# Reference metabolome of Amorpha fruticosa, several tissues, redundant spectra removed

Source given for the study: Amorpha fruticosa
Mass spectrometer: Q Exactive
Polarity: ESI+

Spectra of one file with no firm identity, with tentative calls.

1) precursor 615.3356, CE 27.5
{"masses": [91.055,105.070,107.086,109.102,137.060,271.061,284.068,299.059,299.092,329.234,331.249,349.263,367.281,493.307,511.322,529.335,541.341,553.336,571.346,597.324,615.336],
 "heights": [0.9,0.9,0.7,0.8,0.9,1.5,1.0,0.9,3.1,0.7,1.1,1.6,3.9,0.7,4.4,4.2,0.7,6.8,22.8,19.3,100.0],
 "ann": ["","","","","","C15H11O5+","","","C17H15O5+","","","","","","","C26H50NaO9+ (C3H2O3 lost)","","C28H50NaO9+ (CH2O3 lost)","C28H52NaO10+ (CO2 lost)","C29H50NaO11+ (H2O lost)","C29H52NaO12+ precursor"]}
-> Likely formula C29H52O12 ([M+Na]+, ion C29H52NaO12+).

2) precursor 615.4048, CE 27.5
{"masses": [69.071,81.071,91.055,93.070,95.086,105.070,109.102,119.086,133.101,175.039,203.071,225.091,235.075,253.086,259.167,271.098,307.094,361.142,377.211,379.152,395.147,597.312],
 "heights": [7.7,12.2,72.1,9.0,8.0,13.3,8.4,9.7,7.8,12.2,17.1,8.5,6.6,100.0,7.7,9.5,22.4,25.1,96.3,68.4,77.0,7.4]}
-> Fragments with one fitting formula: 133.101 C10H13+, 119.086 C9H11+, 109.102 C8H13+, 105.070 C8H9+, 95.086 C7H11+, 93.070 C7H9+.

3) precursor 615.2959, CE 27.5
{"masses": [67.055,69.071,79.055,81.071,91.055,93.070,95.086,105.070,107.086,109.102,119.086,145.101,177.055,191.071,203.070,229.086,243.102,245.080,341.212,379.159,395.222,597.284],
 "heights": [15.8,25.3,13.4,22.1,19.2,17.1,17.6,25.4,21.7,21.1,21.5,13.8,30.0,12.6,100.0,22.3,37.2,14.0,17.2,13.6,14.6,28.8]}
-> Ranked ion formulas (unconfirmed): C37H43O8+ 0.88. If right, neutral C37H42O8, [M+H]+. If C37H43O8+: fragments: 395.222 C25H31O4+, 341.212 C22H29O3+, 243.102 C15H15O3+, 229.086 C14H13O3+, 203.070 C12H11O3+, 191.071 C11H11O3+, 177.055 C10H9O3+, 145.101 C11H13+, 119.086 C9H11+, 109.102 C8H13+, 107.086 C8H11+, 105.070 C8H9+, 95.086 C7H11+, 93.070 C7H9+, 91.055 C7H7+, 81.071 C6H9+, 79.055 C6H7+, 69.071 C5H9+, 67.055 C5H7+.

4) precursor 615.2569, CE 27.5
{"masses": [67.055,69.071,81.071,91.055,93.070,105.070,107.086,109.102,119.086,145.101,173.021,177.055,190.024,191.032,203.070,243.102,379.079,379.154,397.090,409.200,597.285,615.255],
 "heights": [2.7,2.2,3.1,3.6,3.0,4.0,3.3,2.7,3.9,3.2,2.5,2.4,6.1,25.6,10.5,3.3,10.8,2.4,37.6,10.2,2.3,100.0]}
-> Fragments with one fitting formula: 145.101 C11H13+, 119.086 C9H11+, 109.102 C8H13+, 107.086 C8H11+, 105.070 C8H9+, 93.070 C7H9+, 91.055 C7H7+. Ranked ion formulas (unconfirmed): C29H44O12P+ 0.27; C34H40NaO9+ 0.15.

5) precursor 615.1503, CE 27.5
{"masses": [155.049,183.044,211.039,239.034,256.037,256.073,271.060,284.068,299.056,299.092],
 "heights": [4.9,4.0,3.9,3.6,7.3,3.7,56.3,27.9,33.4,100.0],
 "ann": ["C11H7O+","C12H7O2+","","","","","C15H11O5+","C16H12O5+•","C16H11O6+","C17H15O5+"]}
-> Ion formula probably C33H27O12+.

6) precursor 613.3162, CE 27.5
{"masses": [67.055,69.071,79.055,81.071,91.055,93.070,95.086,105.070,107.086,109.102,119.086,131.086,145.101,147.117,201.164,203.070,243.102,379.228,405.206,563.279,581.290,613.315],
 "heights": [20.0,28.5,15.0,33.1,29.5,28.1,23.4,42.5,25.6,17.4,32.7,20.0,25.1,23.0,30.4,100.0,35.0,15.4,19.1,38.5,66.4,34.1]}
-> Neutral losses: CH4O to 581.290. Ranked ion formulas (unconfirmed): C38H45O7+ 0.59. If right, neutral C38H44O7, [M+H]+. If C38H45O7+: main product ions: 581.290 C37H41O6+, 563.279 C37H39O5+, 405.206 C26H29O4+, 379.228 C25H31O3+, 243.102 C15H15O3+, 203.070 C12H11O3+, 201.164 C15H21+, 147.117 C11H15+, 145.101 C11H13+, 131.086 C10H11+, 119.086 C9H11+, 109.102 C8H13+, 107.086 C8H11+, 105.070 C8H9+, 95.086 C7H11+, 93.070 C7H9+, 91.055 C7H7+, 81.071 C6H9+, 79.055 C6H7+, 69.071 C5H9+, 67.055 C5H7+.

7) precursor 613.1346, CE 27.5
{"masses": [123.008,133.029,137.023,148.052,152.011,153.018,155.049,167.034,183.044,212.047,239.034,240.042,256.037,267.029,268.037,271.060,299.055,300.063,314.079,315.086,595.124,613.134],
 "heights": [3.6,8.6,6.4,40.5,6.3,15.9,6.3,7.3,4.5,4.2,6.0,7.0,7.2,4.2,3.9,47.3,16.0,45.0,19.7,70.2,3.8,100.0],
 "ann": ["","C8H5O2+","C7H5O3+","C9H8O2+•","","C7H5O4+","C11H7O+","C8H7O4+","C12H7O2+","","","","C14H8O5+•","","","C15H11O5+","C16H11O6+","C16H12O6+•","C17H14O6+•","C17H15O6+","C33H23O11+ (H2O lost)","C33H25O12+ precursor"]}
-> Ion formula probably C33H25O12+.

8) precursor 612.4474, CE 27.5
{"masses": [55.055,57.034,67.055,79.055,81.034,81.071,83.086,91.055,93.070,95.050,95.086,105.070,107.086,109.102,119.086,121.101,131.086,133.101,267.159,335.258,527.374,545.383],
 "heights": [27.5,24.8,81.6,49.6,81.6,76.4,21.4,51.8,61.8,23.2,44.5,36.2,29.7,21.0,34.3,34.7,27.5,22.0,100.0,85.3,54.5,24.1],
 "ann": ["C4H7+","C3H5O+","C5H7+","C6H7+","C5H5O+","C6H9+","C6H11+","C7H7+","C7H9+","C6H7O+","C7H11+","C8H9+","C8H11+","C8H13+","C9H11+","C9H13+","C10H11+","C10H13+","C15H23O4+","C21H35O3+","C33H51O5+ (CH11NO3 lost)",""]}
-> Likely formula C34H58O8 ([M+NH4]+, ion C34H62NO8+).

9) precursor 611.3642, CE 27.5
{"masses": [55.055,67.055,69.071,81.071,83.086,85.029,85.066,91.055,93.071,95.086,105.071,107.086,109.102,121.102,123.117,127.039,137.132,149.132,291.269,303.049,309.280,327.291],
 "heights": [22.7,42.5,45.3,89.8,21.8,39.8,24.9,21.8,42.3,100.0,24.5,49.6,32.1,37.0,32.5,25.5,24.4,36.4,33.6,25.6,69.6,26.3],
 "ann": ["C4H7+","C5H7+","C5H9+","C6H9+","C6H11+","C4H5O2+","C5H9O+","C7H7+","C7H9+","C7H11+","C8H9+","C8H11+","C8H13+","C9H13+","C9H15+","C6H7O3+","C10H17+","C11H17+","C20H35O+","","C20H37O2+",""]}
-> Ion formula probably C29H55O13+.

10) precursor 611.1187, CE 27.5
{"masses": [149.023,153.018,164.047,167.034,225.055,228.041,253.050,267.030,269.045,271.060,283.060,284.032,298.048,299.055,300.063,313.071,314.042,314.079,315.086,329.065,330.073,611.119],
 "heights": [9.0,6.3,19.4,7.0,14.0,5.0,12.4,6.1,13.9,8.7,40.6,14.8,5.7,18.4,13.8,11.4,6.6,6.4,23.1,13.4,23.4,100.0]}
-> Ranked ion formulas (unconfirmed): C33H23O12+ 0.62. If right, neutral C33H22O12, [M+H]+. If C33H23O12+: fragment formulas: 329.065 C17H13O7+, 315.086 C17H15O6+, 313.071 C17H13O6+, 299.055 C16H11O6+, 283.060 C16H11O5+, 271.060 C15H11O5+, 269.045 C15H9O5+, 253.050 C15H9O4+, 225.055 C14H9O3+, 167.034 C8H7O4+, 153.018 C7H5O4+, 149.023 C8H5O3+.

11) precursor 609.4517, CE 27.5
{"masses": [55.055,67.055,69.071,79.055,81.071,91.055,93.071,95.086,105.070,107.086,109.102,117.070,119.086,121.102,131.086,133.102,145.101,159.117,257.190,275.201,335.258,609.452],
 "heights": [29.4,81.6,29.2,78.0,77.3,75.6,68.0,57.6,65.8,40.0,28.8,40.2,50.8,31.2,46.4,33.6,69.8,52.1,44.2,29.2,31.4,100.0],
 "ann": ["C4H7+","C5H7+","C5H9+","C6H7+","C6H9+","C7H7+","C7H9+","C7H11+","C8H9+","C8H11+","C8H13+","C9H9+","C9H11+","C9H13+","C10H11+","C10H13+","C11H13+","C12H15+","C18H25O+","C18H27O2+","C21H35O3+","C39H61O5+ precursor"]}
-> Ion formula probably C39H61O5+.

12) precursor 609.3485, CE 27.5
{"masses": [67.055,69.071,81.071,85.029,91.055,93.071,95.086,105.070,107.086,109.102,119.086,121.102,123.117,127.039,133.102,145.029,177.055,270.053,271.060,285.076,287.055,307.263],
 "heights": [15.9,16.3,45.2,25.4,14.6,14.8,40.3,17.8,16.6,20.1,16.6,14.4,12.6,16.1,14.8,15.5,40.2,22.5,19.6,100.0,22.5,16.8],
 "ann": ["C5H7+","C5H9+","C6H9+","C4H5O2+","C7H7+","C7H9+","C7H11+","C8H9+","C8H11+","C8H13+","C9H11+","C9H13+","C9H15+","C6H7O3+","C10H13+","C9H5O2+","C10H9O3+","C15H10O5+•","C15H11O5+","C16H13O5+","C15H11O6+","C20H35O2+"]}
-> Ion formula probably C29H53O13+. The call may need more than this one scan.

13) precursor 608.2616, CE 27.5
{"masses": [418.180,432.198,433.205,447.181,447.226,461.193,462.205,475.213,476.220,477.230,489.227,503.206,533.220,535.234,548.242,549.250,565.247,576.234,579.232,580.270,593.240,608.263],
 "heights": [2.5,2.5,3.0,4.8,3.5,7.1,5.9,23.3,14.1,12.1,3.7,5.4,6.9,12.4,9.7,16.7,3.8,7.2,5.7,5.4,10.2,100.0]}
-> Neutral losses: C2H4O2 to 548.242, C5H8O4 to 476.220, C6H10O4 to 462.205.

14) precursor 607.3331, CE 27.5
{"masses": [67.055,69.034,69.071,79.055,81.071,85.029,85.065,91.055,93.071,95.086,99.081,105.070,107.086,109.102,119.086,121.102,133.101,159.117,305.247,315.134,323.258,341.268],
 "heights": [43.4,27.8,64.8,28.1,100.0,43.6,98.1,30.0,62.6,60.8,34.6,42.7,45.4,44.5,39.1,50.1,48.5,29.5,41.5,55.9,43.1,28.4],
 "ann": ["C5H7+","C4H5O+","C5H9+","C6H7+","C6H9+","C4H5O2+","C5H9O+","C7H7+","C7H9+","C7H11+","C6H11O+","C8H9+","C8H11+","C8H13+","C9H11+","C9H13+","C10H13+","C12H15+","C20H33O2+","","C20H35O3+","C20H37O4+"]}
-> Ion formula probably C29H51O13+.

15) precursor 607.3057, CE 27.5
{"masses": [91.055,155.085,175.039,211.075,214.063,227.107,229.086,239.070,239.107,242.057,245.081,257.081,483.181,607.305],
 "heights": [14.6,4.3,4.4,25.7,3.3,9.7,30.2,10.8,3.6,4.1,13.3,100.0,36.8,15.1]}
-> Ranked ion formulas (unconfirmed): C39H43O6+ 0.75. If right, neutral C39H42O6, [M+H]+. If C39H43O6+: assigned ions: 483.181 C30H27O6+, 257.081 C15H13O4+, 245.081 C14H13O4+, 239.070 C15H11O3+, 229.086 C14H13O3+, 227.107 C15H15O2+, 211.075 C14H11O2+, 175.039 C10H7O3+, 155.085 C12H11+, 91.055 C7H7+.

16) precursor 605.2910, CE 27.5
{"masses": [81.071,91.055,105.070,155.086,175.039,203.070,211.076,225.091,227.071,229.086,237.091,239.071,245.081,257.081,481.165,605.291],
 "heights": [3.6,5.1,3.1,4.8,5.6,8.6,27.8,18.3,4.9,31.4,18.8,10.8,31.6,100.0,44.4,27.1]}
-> Ranked ion formulas (unconfirmed): C39H41O6+ 0.32.

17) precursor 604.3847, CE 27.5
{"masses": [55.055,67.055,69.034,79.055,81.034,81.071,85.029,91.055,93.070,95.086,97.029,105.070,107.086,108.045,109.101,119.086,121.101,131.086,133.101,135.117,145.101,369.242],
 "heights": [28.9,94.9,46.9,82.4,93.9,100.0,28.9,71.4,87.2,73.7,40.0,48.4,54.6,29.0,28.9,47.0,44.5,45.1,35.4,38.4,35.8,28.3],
 "ann": ["C4H7+","C5H7+","C4H5O+","C6H7+","C5H5O+","C6H9+","C4H5O2+","C7H7+","C7H9+","C7H11+","C5H5O2+","C8H9+","C8H11+","C6H6NO+","C8H13+","C9H11+","C9H13+","C10H11+","C10H13+","C10H15+","C11H13+","C24H33O3+"]}
-> Ion formula probably C34H54NO8+.

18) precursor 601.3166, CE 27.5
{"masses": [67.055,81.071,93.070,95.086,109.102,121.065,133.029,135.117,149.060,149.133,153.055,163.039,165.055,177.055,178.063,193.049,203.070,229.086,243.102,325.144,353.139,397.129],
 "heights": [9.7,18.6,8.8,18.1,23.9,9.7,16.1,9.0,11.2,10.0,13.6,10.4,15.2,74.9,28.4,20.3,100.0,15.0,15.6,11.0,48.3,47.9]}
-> Ranked ion formulas (unconfirmed): C37H45O7+ 0.89. If right, neutral C37H44O7, [M+H]+. If C37H45O7+: peaks explained: 397.129 C22H21O7+, 353.139 C21H21O5+, 325.144 C20H21O4+, 243.102 C15H15O3+, 229.086 C14H13O3+, 203.070 C12H11O3+, 193.049 C10H9O4+, 177.055 C10H9O3+, 165.055 C9H9O3+, 163.039 C9H7O3+, 153.055 C8H9O3+, 149.133 C11H17+, 149.060 C9H9O2+, 135.117 C10H15+, 133.029 C8H5O2+, 121.065 C8H9O+, 109.102 C8H13+, 95.086 C7H11+, 93.070 C7H9+, 81.071 C6H9+, 67.055 C5H7+.

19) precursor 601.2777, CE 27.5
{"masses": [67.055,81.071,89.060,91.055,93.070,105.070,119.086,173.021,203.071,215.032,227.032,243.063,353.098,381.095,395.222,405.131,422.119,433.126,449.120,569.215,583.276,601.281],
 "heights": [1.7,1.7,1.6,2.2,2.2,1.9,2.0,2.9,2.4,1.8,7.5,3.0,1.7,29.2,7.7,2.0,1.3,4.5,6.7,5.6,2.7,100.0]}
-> Fragments with one fitting formula: 119.086 C9H11+, 105.070 C8H9+, 93.070 C7H9+, 91.055 C7H7+, 89.060 C4H9O2+. Ranked ion formulas (unconfirmed): C34H42NaO8+ 0.16.

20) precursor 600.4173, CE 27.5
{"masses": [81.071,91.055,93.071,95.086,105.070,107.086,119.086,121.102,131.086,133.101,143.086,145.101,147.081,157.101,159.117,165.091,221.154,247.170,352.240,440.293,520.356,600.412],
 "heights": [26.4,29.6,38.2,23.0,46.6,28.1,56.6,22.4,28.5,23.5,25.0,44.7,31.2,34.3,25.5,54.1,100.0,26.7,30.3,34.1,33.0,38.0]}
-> Fragments with one fitting formula: 165.091 C10H13O2+, 159.117 C12H15+, 157.101 C12H13+, 145.101 C11H13+, 143.086 C11H11+, 133.101 C10H13+, 131.086 C10H11+, 121.102 C9H13+, 119.086 C9H11+, 107.086 C8H11+, 105.070 C8H9+, 91.055 C7H7+.

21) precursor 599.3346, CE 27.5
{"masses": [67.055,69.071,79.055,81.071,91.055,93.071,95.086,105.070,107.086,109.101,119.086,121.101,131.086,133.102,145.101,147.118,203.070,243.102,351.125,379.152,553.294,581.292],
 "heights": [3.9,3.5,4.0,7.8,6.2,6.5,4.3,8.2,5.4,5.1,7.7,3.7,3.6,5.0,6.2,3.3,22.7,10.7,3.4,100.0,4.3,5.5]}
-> Fragments with one fitting formula: 145.101 C11H13+, 119.086 C9H11+, 109.101 C8H13+, 107.086 C8H11+, 105.070 C8H9+.

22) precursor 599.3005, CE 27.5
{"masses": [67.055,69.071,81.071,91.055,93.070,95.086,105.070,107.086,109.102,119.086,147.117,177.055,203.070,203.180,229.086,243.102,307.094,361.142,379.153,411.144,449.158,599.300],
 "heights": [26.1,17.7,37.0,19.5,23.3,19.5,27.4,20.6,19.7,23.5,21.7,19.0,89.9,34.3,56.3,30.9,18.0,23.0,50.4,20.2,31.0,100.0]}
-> Fragments with one fitting formula: 147.117 C11H15+, 119.086 C9H11+, 109.102 C8H13+, 107.086 C8H11+, 105.070 C8H9+, 95.086 C7H11+, 93.070 C7H9+.
